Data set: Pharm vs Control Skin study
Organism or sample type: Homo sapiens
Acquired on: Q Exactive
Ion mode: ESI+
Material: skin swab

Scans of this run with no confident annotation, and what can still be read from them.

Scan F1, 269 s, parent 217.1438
mz[55.0548]=1667 "C4H7+", mz[67.0546]=845 "C5H7+", mz[69.0340]=435 "C4H5O+", mz[69.0703]=587 "C5H9+", mz[79.0545]=895 "C6H7+", mz[81.0701]=813 "C6H9+", mz[83.0857]=2002 "C6H11+", mz[93.0698]=1049 "C7H9+", mz[95.0856]=435 "C7H11+", mz[97.1013]=6445 "C7H13+", mz[107.0857]=3760 "C8H11+", mz[111.0805]=463 "C7H11O+", mz[125.0963]=10000, mz[135.0805]=2998, mz[143.0705]=706 "C7H11O3+ (loss of C4H10O)", mz[143.1068]=541 "C8H15O2+ (loss of C3H6O2)", mz[153.0910]=1825 "C9H13O2+ (loss of C2H8O2)", mz[157.1020]=439, mz[157.1222]=566 "C9H17O2+ (loss of C2H4O2)", mz[159.1168]=523, mz[171.1027]=455 "C9H15O3+ (loss of C2H6O)", mz[175.1117]=339, mz[185.1174]=431 "C10H17O3+ (loss of CH4O)", mz[203.1281]=3284 "C10H19O4+ (loss of CH2)", mz[217.1427]=871 "C11H21O4+ (precursor)"
Interpretation: Tentatively Dimethyl azelate, COC(=O)CCCCCCCC(=O)OC (C11H20O4, [M+H]+). Class: Fatty Acyls. Confidence 0.62.
Ranked candidates for C11H20O4 [M+H]+: Dimethyl azelate, COC(=O)CCCCCCCC(=O)OC, p=0.62; 10-Methoxy-10-oxodecanoic acid, COC(=O)CCCCCCCCC(=O)O, p=0.04; none of these, p=0.34

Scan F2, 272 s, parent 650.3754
mz[55.0548]=425 "C4H7+", mz[67.0547]=869 "C5H7+", mz[69.0340]=490 "C4H5O+", mz[81.0703]=442 "C6H9+", mz[83.0858]=1150 "C6H11+", mz[93.0706]=540 "C7H9+", mz[97.1014]=3037 "C7H13+", mz[107.0859]=1234 "C8H11+", mz[109.1012]=2034 "C8H13+", mz[125.0963]=4187, mz[135.0810]=590, mz[143.1072]=701 "C8H15O2+", mz[153.0924]=531, mz[155.1068]=991 "C9H15O2+", mz[163.1122]=479 "C11H15O+", mz[171.1012]=2192 "C9H15O3+", mz[173.1173]=1304 "C9H17O3+", mz[189.1123]=3372 "C9H17O4+", mz[227.1281]=10000 "C12H19O4+", mz[227.1510]=482, mz[245.1384]=1433 "C12H21O5+", mz[381.2280]=505 "C21H33O6+", mz[397.2234]=967 "C21H33O7+", mz[399.2374]=1088 "C21H35O7+", mz[415.2329]=1353 "C21H35O8+", mz[427.2318]=1342, mz[445.2460]=1525, mz[522.2269]=527
Interpretation: Best ion formula, uncertain: C31H56NO13+.

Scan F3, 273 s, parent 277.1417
mz[67.0547]=489 "C5H7+", mz[69.0702]=458 "C5H9+", mz[71.0859]=650 "C5H11+", mz[78.0826]=521, mz[81.0702]=822 "C6H9+", mz[85.0650]=616 "C5H9O+", mz[93.0700]=1166 "C7H9+", mz[95.0855]=617 "C7H11+", mz[99.0805]=599 "C6H11O+", mz[105.0700]=831 "C8H9+", mz[107.0856]=1026 "C8H11+", mz[109.0651]=482 "C7H9O+", mz[109.1014]=789 "C8H13+", mz[121.0645]=491 "C8H9O+", mz[121.1015]=919 "C9H13+", mz[123.0802]=492, mz[125.0597]=603 "C7H9O2+", mz[133.1016]=801 "C10H13+", mz[143.0858]=472 "C11H11+", mz[145.1011]=647 "C11H13+", mz[149.1330]=600 "C11H17+", mz[151.1117]=496 "C10H15O+", mz[159.1170]=608 "C12H15+", mz[161.0963]=468 "C11H13O+", mz[173.0965]=455 "C12H13O+", mz[173.1326]=662 "C13H17+", mz[179.1069]=504 "C11H15O2+ (loss of C3H7NaO2)", mz[277.1418]=10000 "C14H22NaO4+ (precursor)"
Interpretation: C14H22NaO4+; most likely C14H22O4 as [M+Na]+. No structure assigned. This scan alone may not settle the call. Confidence 0.84.

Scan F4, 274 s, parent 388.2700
mz[53.0519]=359, mz[59.0497]=10000 "C3H7O+", mz[78.0843]=605, mz[81.0703]=881 "C6H9+", mz[83.0495]=554 "C5H7O+", mz[91.0544]=812 "C7H7+", mz[93.0700]=6899 "C7H9+", mz[95.0489]=900 "C6H7O+", mz[101.0602]=851 "C5H9O2+", mz[107.0856]=565 "C8H11+", mz[111.0806]=1209 "C7H11O+", mz[133.1007]=381, mz[135.0810]=537, mz[196.8436]=555, mz[293.2126]=701, mz[312.3044]=572, mz[312.3345]=1031
Interpretation: C20H38NO6+; most likely C20H34O6 as [M+NH4]+. No structure assigned. Confidence 0.77.

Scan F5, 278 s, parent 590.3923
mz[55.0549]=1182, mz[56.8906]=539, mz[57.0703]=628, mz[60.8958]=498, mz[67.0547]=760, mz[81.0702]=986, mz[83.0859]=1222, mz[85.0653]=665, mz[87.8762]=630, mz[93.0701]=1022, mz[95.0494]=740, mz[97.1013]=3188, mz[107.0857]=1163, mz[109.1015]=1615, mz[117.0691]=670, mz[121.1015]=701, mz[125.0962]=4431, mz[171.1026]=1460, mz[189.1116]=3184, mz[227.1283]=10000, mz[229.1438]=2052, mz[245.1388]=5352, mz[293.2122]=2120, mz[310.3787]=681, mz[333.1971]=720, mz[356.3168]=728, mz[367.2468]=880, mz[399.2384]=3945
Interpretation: Low-mass fragments fit 121.1015 C9H13+, 109.1015 C8H13+, 107.0857 C8H11+, 97.1013 C7H13+, 95.0494 C6H7O+, 93.0701 C7H9+, 85.0653 C5H9O+, 83.0859 C6H11+, 81.0702 C6H9+, 67.0547 C5H7+, 57.0703 C4H9+. Formula: undetermined. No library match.

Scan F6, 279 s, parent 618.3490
mz[55.0549]=768 "C4H7+", mz[67.0548]=627 "C5H7+", mz[79.0545]=1025 "C6H7+", mz[81.0703]=1898 "C6H9+", mz[83.0857]=861 "C6H11+", mz[95.0857]=1688 "C7H11+", mz[97.1013]=2886 "C7H13+", mz[99.0440]=353, mz[105.0702]=497 "C8H9+", mz[107.0856]=829 "C8H11+", mz[123.0805]=4966, mz[125.0963]=4844, mz[135.0806]=368, mz[141.0915]=1300 "C8H13O2+", mz[151.0755]=786 "C9H11O2+", mz[153.0912]=2225 "C9H13O2+", mz[169.0860]=594 "C9H13O3+", mz[171.1020]=1627 "C9H15O3+", mz[187.0970]=1040 "C9H15O4+", mz[189.1123]=2871 "C9H17O4+", mz[227.1282]=10000 "C12H19O4+", mz[243.1242]=413, mz[245.1391]=548 "C12H21O5+", mz[395.2093]=327, mz[397.2226]=2142 "C21H33O7+", mz[413.2175]=3606 "C21H33O8+", mz[415.2337]=648 "C21H35O8+", mz[583.3099]=344
Interpretation: Best ion formula, uncertain: C30H52NO12+. This ion alone may not settle the call. Confidence 0.85.

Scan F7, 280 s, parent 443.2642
mz[55.0548]=2654 "C4H7+", mz[67.0547]=1388 "C5H7+", mz[69.0339]=730 "C4H5O+", mz[69.0706]=465 "C5H9+", mz[79.0546]=820 "C6H7+", mz[81.0701]=1150 "C6H9+", mz[83.0858]=2617 "C6H11+", mz[93.0700]=732 "C7H9+", mz[97.1013]=8408 "C7H13+", mz[107.0857]=3455 "C8H11+", mz[109.1016]=480 "C8H13+", mz[111.0809]=441 "C7H11O+", mz[125.0963]=10000, mz[135.0806]=2136, mz[143.1075]=488 "C8H15O2+", mz[153.0911]=1471 "C9H13O2+", mz[171.1018]=1272 "C9H15O3+", mz[171.1386]=561 "C10H19O2+", mz[189.1122]=2192 "C9H17O4+", mz[217.1439]=1997 "C11H21O4+", mz[227.1280]=2058 "C12H19O4+", mz[443.2652]=2306 "C23H39O8+ (precursor)"
Interpretation: Best ion formula, uncertain: C23H39O8+. Confidence 0.78.

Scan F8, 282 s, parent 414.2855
mz[81.0702]=357, mz[95.0854]=518 "C7H11+", mz[99.0442]=1095 "C5H7O2+", mz[99.0806]=370, mz[107.0861]=402 "C8H11+", mz[109.0646]=428 "C7H9O+", mz[119.0858]=10000 "C9H11+", mz[135.0806]=837, mz[151.1123]=834 "C10H15O+", mz[163.1124]=524 "C11H15O+", mz[169.1504]=395, mz[205.1230]=1183 "C13H17O2+", mz[223.1327]=1064 "C13H19O3+", mz[246.7905]=378, mz[250.0952]=387, mz[333.2068]=893 "C20H29O4+ (loss of C2H11NO2)", mz[351.2181]=570
Interpretation: C22H40NO6+; most likely C22H36O6 as [M+NH4]+. No structure assigned. Confidence 0.87.

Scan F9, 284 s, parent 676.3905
mz[55.0547]=474 "C4H7+", mz[83.0860]=598 "C6H11+", mz[93.0702]=467 "C7H9+", mz[95.0857]=715 "C7H11+", mz[97.1015]=1672 "C7H13+", mz[107.0857]=909 "C8H11+", mz[121.1014]=1492 "C9H13+", mz[125.0962]=3508, mz[135.0804]=773, mz[139.0177]=507, mz[145.1013]=731 "C11H13+", mz[153.0906]=593 "C9H13O2+", mz[163.1125]=736 "C11H15O+", mz[189.1124]=2181 "C9H17O4+", mz[227.1281]=10000 "C12H19O4+", mz[227.2109]=531, mz[245.1382]=1912 "C12H21O5+", mz[272.0607]=581 "C7H14NO10+", mz[359.9215]=534, mz[393.8963]=508, mz[397.2214]=604, mz[397.6872]=582, mz[415.2335]=822 "C21H35O8+", mz[423.4938]=536, mz[471.2582]=1243 "C24H39O9+", mz[550.5570]=530, mz[652.2057]=696
Interpretation: C33H58NO13+; most likely C33H54O13 as [M+NH4]+. No structure assigned. This scan alone may not settle the call. Confidence 0.78.

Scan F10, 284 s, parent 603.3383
mz[55.0548]=1157 "C4H7+", mz[67.0547]=803 "C5H7+", mz[69.0340]=421 "C4H5O+", mz[79.0546]=586 "C6H7+", mz[81.0702]=435 "C6H9+", mz[83.0858]=1423 "C6H11+", mz[93.0702]=381, mz[97.1014]=5322 "C7H13+", mz[107.0856]=1398 "C8H11+", mz[125.0963]=6782, mz[135.0807]=756, mz[143.1072]=571 "C8H15O2+", mz[153.0913]=2257 "C9H13O2+", mz[171.1019]=1995 "C9H15O3+", mz[189.1124]=3943 "C9H17O4+", mz[227.1282]=10000 "C12H19O4+", mz[245.1384]=1005 "C12H21O5+", mz[379.2124]=630 "C21H31O6+", mz[397.2227]=2937 "C21H33O7+", mz[415.2336]=2876 "C21H35O8+"
Interpretation: Best ion formula, uncertain: C30H51O12+.

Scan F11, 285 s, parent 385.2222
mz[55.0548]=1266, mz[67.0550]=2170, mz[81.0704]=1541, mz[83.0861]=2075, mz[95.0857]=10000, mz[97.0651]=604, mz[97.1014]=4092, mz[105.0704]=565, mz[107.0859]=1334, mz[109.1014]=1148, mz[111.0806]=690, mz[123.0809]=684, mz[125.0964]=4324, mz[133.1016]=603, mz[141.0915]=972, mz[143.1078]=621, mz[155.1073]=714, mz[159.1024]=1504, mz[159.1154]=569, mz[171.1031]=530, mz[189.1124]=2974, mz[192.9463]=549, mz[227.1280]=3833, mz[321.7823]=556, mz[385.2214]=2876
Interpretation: Tentative formulas, best first: C20H33O7+ (score 0.72, explains 80%). Assuming C20H33O7+: fragments: 227.1280 C12H19O4+, 189.1124 C9H17O4+, 159.1024 C8H15O3+, 155.1073 C9H15O2+, 143.1078 C8H15O2+, 141.0915 C8H13O2+, 133.1016 C10H13+, 111.0806 C7H11O+, 109.1014 C8H13+, 107.0859 C8H11+, 105.0704 C8H9+, 97.1014 C7H13+, 97.0651 C6H9O+, 95.0857 C7H11+, 83.0861 C6H11+, 81.0704 C6H9+, 67.0550 C5H7+, 55.0548 C4H7+. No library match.

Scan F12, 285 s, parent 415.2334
mz[55.0548]=1147 "C4H7+", mz[67.0548]=481 "C5H7+", mz[69.0338]=403 "C4H5O+", mz[81.0702]=652 "C6H9+", mz[83.0858]=1187 "C6H11+", mz[93.0697]=341, mz[97.1013]=3582 "C7H13+", mz[107.0856]=1193 "C8H11+", mz[119.0857]=10000 "C9H11+", mz[125.0962]=3979, mz[135.0806]=532, mz[153.0909]=439 "C9H13O2+", mz[171.1016]=646 "C9H15O3+", mz[189.1125]=1648 "C9H17O4+", mz[227.1280]=2275 "C12H19O4+", mz[415.2341]=1271 "C21H35O8+ (precursor)"
Interpretation: The ion is C21H35O8+. This scan alone may not settle the call. Confidence 0.92.

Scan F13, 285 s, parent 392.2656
mz[55.0547]=770 "C4H7+", mz[57.0341]=535 "C3H5O+", mz[57.0704]=2998 "C4H9+", mz[69.0706]=468 "C5H9+", mz[71.0861]=516 "C5H11+", mz[83.0858]=2739 "C6H11+", mz[85.1013]=580 "C6H13+", mz[97.1012]=1078 "C7H13+", mz[109.1011]=538 "C8H13+", mz[110.0714]=1165, mz[111.0806]=1422 "C7H11O+", mz[125.0963]=1166, mz[127.1119]=2095 "C8H15O+", mz[139.0757]=613 "C8H11O2+", mz[145.1222]=914 "C8H17O2+", mz[149.0234]=501 "C8H5O3+", mz[156.0773]=734, mz[157.0862]=1567 "C8H13O3+", mz[175.0969]=2494 "C8H15O4+", mz[187.1331]=1017 "C10H19O3+", mz[189.1121]=1247 "C9H17O4+", mz[201.1488]=10000 "C11H21O3+", mz[213.1128]=3916 "C11H17O4+", mz[227.1284]=1399, mz[231.1229]=5078 "C11H19O5+", mz[357.2276]=5879 "C19H33O6+ (loss of H2O + NH3)", mz[375.2171]=602, mz[386.7427]=474
Interpretation: Best ion formula, uncertain: C19H38NO7+.

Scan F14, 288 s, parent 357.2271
mz[55.0548]=1859 "C4H7+", mz[57.0704]=9229 "C4H9+", mz[67.0547]=1384 "C5H7+", mz[69.0703]=1432 "C5H9+", mz[79.0546]=346, mz[81.0701]=491 "C6H9+", mz[83.0857]=10000 "C6H11+", mz[93.0702]=426 "C7H9+", mz[95.0857]=597 "C7H11+", mz[109.1012]=2094 "C8H13+", mz[111.0806]=4822 "C7H11O+", mz[127.1118]=3977 "C8H15O+", mz[129.0912]=1187 "C7H13O2+", mz[139.0758]=945 "C8H11O2+", mz[157.0862]=2830 "C8H13O3+", mz[175.0966]=5342 "C8H15O4+", mz[213.1124]=2000 "C11H17O4+", mz[357.2274]=5596 "C19H33O6+ (precursor)"
Interpretation: Best ion formula, uncertain: C19H33O6+. Confidence 0.69.

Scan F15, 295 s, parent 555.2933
mz[57.0705]=1899 "C4H9+", mz[67.0548]=760 "C5H7+", mz[69.0703]=637 "C5H9+", mz[71.0859]=1816 "C5H11+", mz[81.0704]=1456 "C6H9+", mz[83.0859]=721 "C6H11+", mz[85.1016]=969 "C6H13+", mz[95.0856]=1633 "C7H11+", mz[97.1015]=459 "C7H13+", mz[98.9844]=2437 "H4O4P+", mz[109.0285]=438 "C6H5O2+", mz[109.1014]=839 "C8H13+", mz[123.1168]=349, mz[155.0106]=10000 "C3H8O5P+", mz[239.2371]=455 "C16H31O+", mz[313.2741]=5747 "C19H37O3+"
Interpretation: Likely the lipid LPI 16:0 (C25H49O12P, [M+H-H2O]+). Confidence 0.83.

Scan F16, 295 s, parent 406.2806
mz[55.0548]=359, mz[57.0341]=404 "C3H5O+", mz[57.0704]=2891 "C4H9+", mz[67.0547]=638 "C5H7+", mz[83.0857]=405 "C6H11+", mz[89.0600]=348, mz[97.1014]=1870 "C7H13+", mz[107.0855]=585 "C8H11+", mz[109.1016]=684 "C8H13+", mz[125.0963]=3164, mz[127.1119]=1875 "C8H15O+", mz[135.0805]=345, mz[145.1223]=657 "C8H17O2+", mz[153.0913]=421 "C9H13O2+", mz[171.1019]=1110 "C9H15O3+", mz[189.1123]=2340 "C9H17O4+", mz[201.1488]=10000 "C11H21O3+", mz[227.1281]=3079, mz[245.1388]=4329 "C12H21O5+", mz[371.2431]=2417 "C20H35O6+ (loss of H2O + NH3)"
Interpretation: Best ion formula, uncertain: C20H40NO7+.

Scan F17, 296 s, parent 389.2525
mz[55.0547]=867 "C4H7+", mz[57.0339]=851 "C3H5O+", mz[57.0704]=4609 "C4H9+", mz[59.0498]=891 "C3H7O+", mz[67.0546]=1183 "C5H7+", mz[69.0339]=434 "C4H5O+", mz[74.0967]=1232, mz[81.0702]=708 "C6H9+", mz[83.0857]=1229 "C6H11+", mz[93.0702]=980 "C7H9+", mz[97.1013]=4377 "C7H13+", mz[107.0856]=1477 "C8H11+", mz[109.1013]=1687 "C8H13+", mz[111.0806]=612 "C7H11O+", mz[125.0962]=4922, mz[127.1121]=2177 "C8H15O+", mz[135.0810]=470, mz[145.1224]=1017 "C8H17O2+", mz[153.0914]=475 "C9H13O2+", mz[171.1019]=2478 "C9H15O3+", mz[189.1127]=4800 "C9H17O4+", mz[201.1488]=10000 "C11H21O3+", mz[227.1281]=5264 "C12H19O4+", mz[245.1381]=4382 "C12H21O5+", mz[312.3392]=687, mz[312.3702]=583, mz[367.8444]=448, mz[371.2453]=2795
Interpretation: Best ion formula, uncertain: C20H37O7+.

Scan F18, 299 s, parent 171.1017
mz[55.0548]=2808 "C4H7+", mz[57.0341]=484 "C3H5O+", mz[66.8836]=350, mz[67.0546]=471 "C5H7+", mz[69.0340]=575 "C4H5O+", mz[69.0703]=1431 "C5H9+", mz[72.0813]=471, mz[79.0545]=1011 "C6H7+ (loss of C3H8O3)", mz[81.0702]=901 "C6H9+ (loss of C3H6O3)", mz[83.0181]=427, mz[83.0493]=719 "C5H7O+ (loss of C4H8O2)", mz[83.0857]=2262 "C6H11+ (loss of C3H4O3)", mz[93.0701]=1378 "C7H9+ (loss of C2H6O3)", mz[95.0494]=412 "C6H7O+ (loss of C3H8O2)", mz[95.0856]=462 "C7H11+ (loss of C2H4O3)", mz[97.0649]=975 "C6H9O+ (loss of C3H6O2)", mz[97.1016]=2273 "C7H13+ (loss of C2H2O3)", mz[100.1122]=10000, mz[107.0858]=1392 "C8H11+ (loss of CH2O2 + H2O)", mz[111.0807]=1941 "C7H11O+ (loss of C2H4O2)", mz[113.0598]=458 "C6H9O2+ (loss of C3H6O)", mz[117.8629]=383, mz[125.0964]=1833, mz[135.0813]=450, mz[135.1167]=495, mz[142.1466]=472, mz[153.0916]=1031 "C9H13O2+ (loss of H2O)", mz[171.1030]=518 "C9H15O3+ (precursor)"
Interpretation: C9H15O3+; most likely C9H14O3 as [M+H]+. No structure assigned. Confidence 0.77.

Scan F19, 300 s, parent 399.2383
mz[55.0549]=2113 "C4H7+", mz[59.0497]=651 "C3H7O+", mz[67.0546]=8281 "C5H7+", mz[69.0340]=439 "C4H5O+", mz[69.0702]=687 "C5H9+", mz[71.0495]=614 "C4H7O+", mz[79.0547]=583 "C6H7+", mz[81.0702]=1428 "C6H9+", mz[83.0859]=2080 "C6H11+", mz[91.0544]=691 "C7H7+", mz[93.0702]=1199 "C7H9+", mz[95.0856]=1281 "C7H11+", mz[97.1014]=6309 "C7H13+", mz[107.0859]=2251 "C8H11+", mz[109.0654]=448 "C7H9O+", mz[109.1014]=10000 "C8H13+", mz[111.0805]=925 "C7H11O+", mz[119.0856]=985 "C9H11+", mz[125.0963]=9331, mz[135.0805]=695, mz[137.0958]=362, mz[143.1072]=422 "C8H15O2+", mz[155.1067]=1241 "C9H15O2+", mz[171.1019]=1261 "C9H15O3+", mz[173.1177]=1132 "C9H17O3+", mz[189.1121]=3928 "C9H17O4+", mz[227.1281]=6216 "C12H19O4+", mz[399.2389]=4106 "C21H35O7+ (precursor)"
Interpretation: C21H35O7+; most likely C21H34O7 as [M+H]+. No structure assigned. Confidence 0.72.
